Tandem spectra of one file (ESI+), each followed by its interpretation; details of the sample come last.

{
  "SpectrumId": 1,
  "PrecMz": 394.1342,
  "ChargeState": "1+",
  "peaks": [[114.0663, 100], [165.0911, 83, "C10H13O2+"], [196.0606, 74, "C9H10NO4+"], [179.0340, 66, "C9H7O4+"], [182.0450, 61, "C8H8NO4+"], [178.0500, 53, "C9H8NO3+"], [316.1025, 45, "C13H18NO8+ loss of C2H6O3"], [219.1132, 42], [238.0712, 41], [150.0551, 38, "C8H8NO2+"], [120.0808, 37, "C8H10N+"], [358.1139, 35, "C15H20NO9+ loss of 2 H2O"], [166.0860, 30, "C9H12NO2+"], [183.1015, 29, "C10H15O3+"], [160.0758, 27, "C10H10NO+"], [298.0920, 26, "C13H16NO7+ loss of C2H8O4"], [376.1232, 24, "C15H22NO10+ loss of H2O"], [151.0392, 23, "C8H7O3+"]]
}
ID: C15H24NO11+; most likely C15H23NO11 as [M+H]+. No structure assigned. Retention 0.7 min.
Ranked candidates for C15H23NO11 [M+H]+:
CC(=O)NC1C(O)CC(O)(C(=O)O)OC1C(OC(C)=O)C(O)COC(C)=O (24%)
CC(=O)NC1C(O)CC(O)(C(=O)O)OC1C(O)C(COC(C)=O)OC(C)=O (7%)
CC(=O)NC(C(O)CC(=O)C(=O)O)C(O)C(OC(C)=O)C(O)COC(C)=O (4%)
something else (65%)

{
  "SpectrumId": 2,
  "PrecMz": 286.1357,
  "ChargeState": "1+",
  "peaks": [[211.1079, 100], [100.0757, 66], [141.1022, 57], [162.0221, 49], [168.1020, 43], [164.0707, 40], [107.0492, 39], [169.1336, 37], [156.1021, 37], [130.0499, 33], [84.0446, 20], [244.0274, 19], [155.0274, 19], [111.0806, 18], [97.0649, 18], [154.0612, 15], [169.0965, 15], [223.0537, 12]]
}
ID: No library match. No formula scored well. By mass alone: 156.1021 C8H14NO2+, 130.0499 C5H8NO3+, 100.0757 C5H10NO+, 97.0649 C6H9O+, 84.0446 C4H6NO+. Possible markers: 84.0446 (glutamate or glutamine fragment). Retention 0.7 min.

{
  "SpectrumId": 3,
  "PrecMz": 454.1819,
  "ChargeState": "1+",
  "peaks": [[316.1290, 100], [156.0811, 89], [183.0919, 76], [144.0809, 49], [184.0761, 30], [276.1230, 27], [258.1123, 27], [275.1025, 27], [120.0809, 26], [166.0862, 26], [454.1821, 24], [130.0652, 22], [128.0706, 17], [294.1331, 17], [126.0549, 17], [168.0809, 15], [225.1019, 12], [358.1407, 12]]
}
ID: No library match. Formula candidates: C20H28N3O9+ (score 0.49, explains 97%). By mass alone: 156.0811 C11H10N+, 144.0809 C10H10N+, 130.0652 C9H8N+, 120.0809 C8H10N+. Possible markers: 130.0652 (indole methylene), 120.0809 (phenylalanine immonium). Retention 0.7 min.

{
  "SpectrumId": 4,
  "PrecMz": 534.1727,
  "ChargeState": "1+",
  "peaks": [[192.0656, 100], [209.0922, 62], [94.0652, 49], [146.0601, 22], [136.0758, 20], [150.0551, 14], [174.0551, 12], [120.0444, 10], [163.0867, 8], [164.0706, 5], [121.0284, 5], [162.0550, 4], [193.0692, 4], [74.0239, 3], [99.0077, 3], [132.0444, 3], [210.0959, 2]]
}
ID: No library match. Formula candidates: C24H28N3O11+ (score 0.12, explains 96%). By mass alone: 94.0652 C6H8N+. Retention 0.8 min.

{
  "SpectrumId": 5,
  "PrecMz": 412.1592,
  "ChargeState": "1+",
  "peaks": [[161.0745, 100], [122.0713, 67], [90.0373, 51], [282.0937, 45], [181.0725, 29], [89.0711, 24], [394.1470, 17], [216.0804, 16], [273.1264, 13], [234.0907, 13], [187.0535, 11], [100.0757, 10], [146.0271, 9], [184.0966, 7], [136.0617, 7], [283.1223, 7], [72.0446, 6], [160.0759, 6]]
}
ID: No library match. No formula scored well. By mass alone: 122.0713 C6H8N3+, 89.0711 C3H9N2O+, 72.0446 C3H6NO+. Retention 1.1 min.

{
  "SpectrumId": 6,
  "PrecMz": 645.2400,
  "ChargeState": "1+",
  "peaks": [[130.0499, 100, "C5H8NO3+"], [265.1183, 62, "C13H17N2O4+"], [188.0706, 41, "C11H10NO2+"], [136.0757, 27, "C8H10NO+"], [129.0659, 23, "C5H9N2O2+"], [247.1077, 23, "C13H15N2O3+"], [84.0446, 19, "C4H6NO+"], [205.0975, 13, "C11H13N2O2+"], [288.0709, 13, "C11H14NO8+"], [147.0765, 12, "C5H11N2O3+"], [423.1394, 11, "C19H23N2O9+"], [248.0913, 11, "C13H14NO4+"], [91.0542, 7, "C7H7+"], [146.0602, 7, "C9H8NO+"], [229.1548, 6, "C11H21N2O3+"], [116.0710, 4, "C5H10NO2+"], [219.1126, 4, "C12H15N2O2+"], [141.0180, 4, "C6H5O4+"]]
}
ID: Best ion formula, uncertain: C30H37N4O12+. Retention 1.6 min.

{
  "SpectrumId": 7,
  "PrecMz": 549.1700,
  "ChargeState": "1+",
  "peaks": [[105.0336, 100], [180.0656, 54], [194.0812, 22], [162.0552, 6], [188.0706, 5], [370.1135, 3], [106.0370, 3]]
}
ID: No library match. Formula candidates: C25H29N2O12+ (score 0.12, explains 94%). Retention 1.6 min.

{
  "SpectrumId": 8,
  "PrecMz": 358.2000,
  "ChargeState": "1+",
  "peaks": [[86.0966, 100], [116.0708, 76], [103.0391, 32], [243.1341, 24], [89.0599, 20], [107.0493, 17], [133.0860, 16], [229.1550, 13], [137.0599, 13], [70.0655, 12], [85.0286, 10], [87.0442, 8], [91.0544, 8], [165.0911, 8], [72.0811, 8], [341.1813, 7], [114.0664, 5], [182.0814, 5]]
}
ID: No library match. No formula scored well. By mass alone: 133.0860 C6H13O3+, 116.0708 C5H10NO2+, 107.0493 C7H7O+, 103.0391 C4H7O3+, 91.0544 C7H7+, 89.0599 C4H9O2+, 87.0442 C4H7O2+, 86.0966 C5H12N+, 85.0286 C4H5O2+, 72.0811 C4H10N+, 70.0655 C4H8N+. Possible markers: 133.0860 (polyethylene glycol unit), 89.0599 (polyethylene glycol unit), 86.0966 (leucine or isoleucine immonium). Retention 1.9 min.

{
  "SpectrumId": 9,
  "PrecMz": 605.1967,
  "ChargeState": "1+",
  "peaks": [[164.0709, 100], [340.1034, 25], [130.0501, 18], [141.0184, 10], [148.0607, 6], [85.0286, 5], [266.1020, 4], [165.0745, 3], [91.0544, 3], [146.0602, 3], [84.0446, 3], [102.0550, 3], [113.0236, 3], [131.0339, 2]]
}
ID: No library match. Formula candidates: C28H33N2O13+ (score 0.09, explains 91%). By mass alone: 130.0501 C5H8NO3+. Retention 2.1 min.

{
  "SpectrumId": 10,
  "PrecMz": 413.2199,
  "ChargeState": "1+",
  "peaks": [[237.1851, 100, "C15H25O2+"], [95.0857, 46, "C7H11+"], [109.1013, 36, "C8H13+"], [121.1013, 24, "C9H13+"], [85.0286, 17, "C4H5O2+"], [171.0767, 16], [123.1170, 14, "C9H15+"], [81.0701, 13, "C6H9+"], [137.1326, 11, "C10H17+"], [219.1748, 9, "C15H23O+"], [107.0856, 9, "C8H11+"], [177.1639, 9, "C13H21+"], [237.1498, 8, "C14H21O3+"], [113.0233, 8, "C5H5O3+"], [238.1884, 8], [131.0341, 7, "C5H7O4+"], [73.0288, 5, "C3H5O2+"], [201.1642, 5, "C15H21+"]]
}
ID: C21H33O8+; most likely C21H32O8 as [M+H]+. No structure assigned. Retention 2.4 min.

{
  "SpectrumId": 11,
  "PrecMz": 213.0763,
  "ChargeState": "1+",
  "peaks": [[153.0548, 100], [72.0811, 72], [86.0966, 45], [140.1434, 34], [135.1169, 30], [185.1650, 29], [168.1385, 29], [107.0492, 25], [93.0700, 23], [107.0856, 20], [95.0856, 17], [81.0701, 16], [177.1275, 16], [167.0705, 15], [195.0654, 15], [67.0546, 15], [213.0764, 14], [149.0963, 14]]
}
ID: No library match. No formula scored well. Losses from the precursor: H2O to 195.0654, CH2O2 to 167.0705, C2H4O2 to 153.0548. By mass alone: 153.0548 C8H9O3+, 107.0856 C8H11+, 107.0492 C7H7O+, 95.0856 C7H11+, 93.0700 C7H9+, 81.0701 C6H9+, 67.0546 C5H7+. Retention 2.5 min.

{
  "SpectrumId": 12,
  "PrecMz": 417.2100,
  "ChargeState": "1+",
  "peaks": [[223.1696, 100, "C14H23O2+"], [224.1284, 55], [252.1231, 28], [241.1800, 27, "C14H25O3+"], [205.1590, 27, "C14H21O+"], [180.1384, 18], [85.0286, 16, "C4H5O2+"], [196.1332, 13], [189.0913, 13, "C12H13O2+"], [125.0962, 12, "C8H13O+"], [71.0495, 12, "C4H7O+"], [207.1019, 11, "C12H15O3+"], [107.0856, 10, "C8H11+"], [135.1169, 9, "C10H15+"], [133.1013, 9, "C10H13+"], [137.0962, 9, "C9H13O+"], [95.0856, 8, "C7H11+"], [109.1013, 7, "C8H13+"]]
}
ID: Best ion formula, uncertain: C20H33O9+. This scan alone may not settle the call. Retention 2.8 min.

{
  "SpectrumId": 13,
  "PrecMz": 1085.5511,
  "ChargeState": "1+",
  "peaks": [[331.2267, 100, "C21H31O3+"], [271.2055, 45, "C19H27O+"], [313.2157, 24, "C21H29O2+"], [349.2377, 19, "C21H33O4+"], [332.2301, 15], [141.0183, 14, "C6H5O4+"], [253.1951, 12, "C19H25+"], [295.2052, 8, "C21H27O+"], [283.2054, 7, "C20H27O+"], [272.2090, 6], [489.2484, 5, "C27H37O8+"], [159.0290, 5, "C6H7O5+"], [289.2158, 4, "C19H29O2+"], [161.0962, 4, "C11H13O+"], [507.2594, 4, "C27H39O9+"], [149.1325, 3], [314.2192, 3], [350.2410, 3]]
}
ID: Best ion formula, uncertain: C54H85O22+. Retention 3.1 min.
Ranked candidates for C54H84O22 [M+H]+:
CC1=C(O)C(=O)CC(OC2CC(C)(C)CC3C4=CCC5C6(C)CCC(OC7OC(C(=O)O)C(O)C(O)C7OC7OC(CO)C(O)C(O)C7OC7OC(CO)C(O)C(O)C7O)C(C)(CO)C6CCC5(C)C4(C)CCC23C)O1 (6%)
CC=C(C)C(=O)OC1C(OC(C)=O)C2(CO)C(O)CC3(C)C(=CCC4C5(C)CCC(OC6OC(C(=O)O)C(OC7OC(CO)C(O)C(O)C7O)C(O)C6OC6OCC(O)C(O)C6O)C(C)(C)C5CCC43C)C2CC1(C)C (5%)
something else (89%)

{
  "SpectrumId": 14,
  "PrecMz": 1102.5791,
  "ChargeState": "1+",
  "peaks": [[331.2267, 100, "C21H31O3+"], [271.2055, 45, "C19H27O+"], [332.2300, 34], [349.2376, 23, "C21H33O4+"], [313.2157, 22, "C21H29O2+"], [141.0183, 20, "C6H5O4+"], [272.2088, 13], [253.1951, 10, "C19H25+"], [314.2191, 8], [350.2413, 7], [289.2160, 7, "C19H29O2+"], [295.2054, 7, "C21H27O+"], [159.0290, 6, "C6H7O5+"], [283.2052, 6, "C20H27O+"], [507.2592, 6, "C27H39O9+"], [489.2486, 5, "C27H37O8+"], [333.2330, 5], [543.2802, 4]]
}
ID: C54H88NO22+; most likely C27H42O11 as [2M+NH4]+. No structure assigned. Another ion of the same compound would help confirm this. Retention 3.1 min.

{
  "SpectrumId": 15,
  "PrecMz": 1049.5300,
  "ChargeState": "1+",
  "peaks": [[301.2159, 100, "C20H29O2+"], [331.2270, 85, "C21H31O3+"], [313.2159, 53, "C21H29O2+"], [295.2057, 42, "C21H27O+"], [319.2266, 36, "C20H31O3+"], [349.2377, 32, "C21H33O4+"], [253.1954, 19, "C19H25+"], [283.2066, 19, "C20H27O+"], [347.2217, 15, "C21H31O4+"], [271.2046, 13, "C19H27O+"], [302.2193, 11], [267.2113, 10, "C20H27+"], [565.2612, 9], [329.2115, 8, "C21H29O3+"], [447.3469, 7, "C28H47O4+"], [141.0184, 7, "C6H5O4+"], [332.2310, 4], [331.1300, 4]]
}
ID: Best ion formula, uncertain: C54H81O20+. Retention 3.2 min.

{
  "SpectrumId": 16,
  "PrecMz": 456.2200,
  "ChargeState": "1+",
  "peaks": [[245.1536, 100, "C16H21O2+"], [131.0704, 79, "C6H11O3+"], [59.0496, 65, "C3H7O+"], [280.0853, 27], [217.1591, 23, "C15H21O+"], [185.1326, 22, "C14H17+"], [187.1118, 22, "C13H15O+"], [279.1567, 19, "C14H24NaO4+"], [81.0701, 16, "C6H9+"], [227.1434, 16, "C16H19O+"], [199.1480, 14, "C15H19+"], [159.1171, 14, "C12H15+"], [103.0754, 13, "C5H11O2+"], [183.1172, 10, "C14H15+"], [143.0856, 10, "C11H11+"], [95.0856, 9, "C7H11+"], [263.1641, 9, "C16H23O3+"], [262.0746, 8]]
}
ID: Best ion formula, uncertain: C20H35NNaO9+. Another ion of the same compound would help confirm this. Retention 3.6 min.

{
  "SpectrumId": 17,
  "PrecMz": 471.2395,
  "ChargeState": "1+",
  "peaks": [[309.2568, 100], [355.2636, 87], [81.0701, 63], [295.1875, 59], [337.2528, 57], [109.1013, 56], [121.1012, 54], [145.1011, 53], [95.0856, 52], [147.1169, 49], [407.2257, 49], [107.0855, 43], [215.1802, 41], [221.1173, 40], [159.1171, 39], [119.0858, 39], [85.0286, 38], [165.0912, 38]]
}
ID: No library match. No formula scored well. By mass alone: 159.1171 C12H15+, 147.1169 C11H15+, 145.1011 C11H13+, 121.1012 C9H13+, 119.0858 C9H11+, 109.1013 C8H13+, 107.0855 C8H11+, 95.0856 C7H11+, 85.0286 C4H5O2+, 81.0701 C6H9+. Retention 3.8 min.

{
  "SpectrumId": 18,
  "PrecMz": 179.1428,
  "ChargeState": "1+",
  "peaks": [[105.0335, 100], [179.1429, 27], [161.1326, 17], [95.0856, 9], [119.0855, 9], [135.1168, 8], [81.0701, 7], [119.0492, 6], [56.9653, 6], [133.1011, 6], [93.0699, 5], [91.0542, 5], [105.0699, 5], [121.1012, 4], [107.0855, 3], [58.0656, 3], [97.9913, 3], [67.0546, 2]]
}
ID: Composition C12H19O+; not identified further. May be an in-source fragment. Some main peaks are unassigned, so the spectrum may be mixed. Retention 3.9 min.

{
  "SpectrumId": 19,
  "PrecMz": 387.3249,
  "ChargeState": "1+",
  "peaks": [[95.0492, 100, "C6H7O+"], [85.0285, 41, "C4H5O2+"], [95.0855, 33, "C7H11+"], [81.0700, 32, "C6H9+"], [88.0394, 32], [387.3279, 31, "C26H43O2+ precursor"], [109.1013, 29, "C8H13+"], [135.1167, 27, "C10H15+"], [149.1325, 27, "C11H17+"], [121.1013, 24, "C9H13+"], [107.0855, 23, "C8H11+"], [351.3044, 20, "C26H39+ loss of 2 H2O"], [147.1170, 20, "C11H15+"], [189.1639, 18, "C14H21+"], [161.1325, 18, "C12H17+"], [369.3152, 18, "C26H41O+ loss of H2O"], [163.1482, 17, "C12H19+"], [215.1796, 17, "C16H23+"]]
}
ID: Composition C26H43O2+; not identified further. This scan alone may not settle the call. Retention 4.2 min.

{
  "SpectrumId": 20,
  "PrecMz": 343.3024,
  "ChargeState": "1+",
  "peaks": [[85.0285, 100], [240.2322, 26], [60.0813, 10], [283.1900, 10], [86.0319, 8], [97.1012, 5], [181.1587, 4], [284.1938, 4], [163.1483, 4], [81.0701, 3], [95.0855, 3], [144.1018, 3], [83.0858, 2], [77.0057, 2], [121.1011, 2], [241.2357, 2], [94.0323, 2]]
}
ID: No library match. No formula scored well. By mass alone: 85.0285 C4H5O2+, 60.0813 C3H10N+. Possible markers: 85.0285 (the acylcarnitine marker). Retention 4.3 min.

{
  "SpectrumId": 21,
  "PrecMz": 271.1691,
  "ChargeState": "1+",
  "peaks": [[253.1586, 100, "C18H21O+ loss of H2O"], [157.0650, 71, "C11H9O+"], [133.0649, 66, "C9H9O+"], [159.0806, 65, "C11H11O+"], [271.1693, 53, "C18H23O2+ precursor"], [197.0962, 30, "C14H13O+ loss of C4H10O"], [130.0498, 30], [95.0856, 23, "C7H11+"], [81.0700, 23, "C6H9+"], [109.1012, 15, "C8H13+"], [213.1280, 15, "C15H17O+ loss of C3H6O"], [107.0856, 15, "C8H11+"], [201.1278, 15, "C14H17O+ loss of C4H6O"], [147.0766, 14], [93.0701, 11, "C7H9+"], [69.0703, 11, "C5H9+"], [84.0446, 10], [133.1013, 10, "C10H13+"]]
}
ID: [M+H]+ of C18H22O2; probably Estrone, CC12CCC3c4ccc(O)cc4CCC3C1CCC2=O or a near isomer. Likely class: Steroids and steroid derivatives. Retention 4.5 min.
Ranked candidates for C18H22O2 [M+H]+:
Estrone, CC12CCC3c4ccc(O)cc4CCC3C1CCC2=O (26%)
CC12CCC(=O)C1C1CCc3cc(O)ccc3C1CC2 (5%)
CC12CCC3c4ccc(O)cc4CCC3C1CC(=O)C2 (3%)
CC12CCC3c4ccc(O)cc4CCC3C1CC1OC12 (3%)
something else (63%)

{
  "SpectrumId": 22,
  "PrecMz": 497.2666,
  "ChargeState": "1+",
  "peaks": [[497.2655, 100, "C23H42N2NaO6S+ precursor"], [321.2397, 15], [367.2024, 11, "C17H32N2NaO3S+"], [301.1181, 10, "C11H22N2NaO4S+"], [321.2029, 8], [81.0701, 4, "C6H9+"], [107.0858, 2, "C8H11+"], [109.1014, 2, "C8H13+"], [95.0856, 2, "C7H11+"], [479.2544, 2, "C23H40N2NaO5S+ loss of H2O"], [93.0699, 2, "C7H9+"], [133.1014, 1, "C10H13+"], [161.1329, 1, "C12H17+"], [135.1173, 1, "C10H15+"], [121.1015, 1, "C9H13+"], [241.2830, 1], [322.2056, 1], [69.0701, 1, "C5H9+"]]
}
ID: C23H42N2NaO6S+; most likely C23H42N2O6S as [M+Na]+. No structure assigned. Another ion of the same compound would help confirm this. Retention 4.5 min.

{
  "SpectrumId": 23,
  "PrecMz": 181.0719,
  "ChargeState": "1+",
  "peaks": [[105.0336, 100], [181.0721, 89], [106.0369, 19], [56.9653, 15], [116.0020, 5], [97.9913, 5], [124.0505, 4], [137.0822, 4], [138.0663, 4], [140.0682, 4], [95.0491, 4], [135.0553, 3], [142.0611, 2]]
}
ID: Composition C7H9N4O2+; not identified further. Retention 4.5 min.

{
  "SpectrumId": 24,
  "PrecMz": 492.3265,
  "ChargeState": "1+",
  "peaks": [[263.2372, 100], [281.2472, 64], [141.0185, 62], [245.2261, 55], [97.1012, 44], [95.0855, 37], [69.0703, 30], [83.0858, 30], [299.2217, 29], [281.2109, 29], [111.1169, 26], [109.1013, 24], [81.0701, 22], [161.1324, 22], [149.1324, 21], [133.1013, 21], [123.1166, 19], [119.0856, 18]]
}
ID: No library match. Formula candidates: C25H51NO4PS+ (score 0.08, explains 100%). By mass alone: 161.1324 C12H17+, 149.1324 C11H17+, 133.1013 C10H13+, 123.1166 C9H15+, 119.0856 C9H11+, 111.1169 C8H15+, 109.1013 C8H13+, 97.1012 C7H13+, 95.0855 C7H11+, 83.0858 C6H11+, 81.0701 C6H9+, 69.0703 C5H9+. Retention 4.6 min.

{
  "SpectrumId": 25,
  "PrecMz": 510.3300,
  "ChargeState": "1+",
  "peaks": [[97.1013, 100, "C7H13+"], [281.2263, 90], [111.1169, 69, "C8H15+"], [83.0858, 68, "C6H11+"], [69.0703, 63, "C5H9+"], [162.1127, 57, "C7H16NO3+"], [141.0184, 55, "C6H5O4+"], [81.0702, 48, "C6H9+"], [157.1015, 42, "C12H13+"], [57.0704, 37, "C4H9+"], [175.1484, 31, "C13H19+"], [125.1326, 29, "C9H17+"], [71.0860, 27, "C5H11+"], [95.0857, 27, "C7H11+"], [317.2702, 27, "C18H37O4+"], [137.1324, 22, "C10H17+"], [161.1328, 19, "C12H17+"], [159.0290, 18, "C6H7O5+"]]
}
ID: Best ion formula, uncertain: C24H48NO10+. This scan alone may not settle the call. Retention 4.7 min.

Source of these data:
Source: Homo sapiens
MS platform: Q Exactive
Run details: extract: methanol; clinical group: healthy; material: urine; method: C18 positive ESI, Q Exactive
Project: Amerindians UrbanizationGradient
Repository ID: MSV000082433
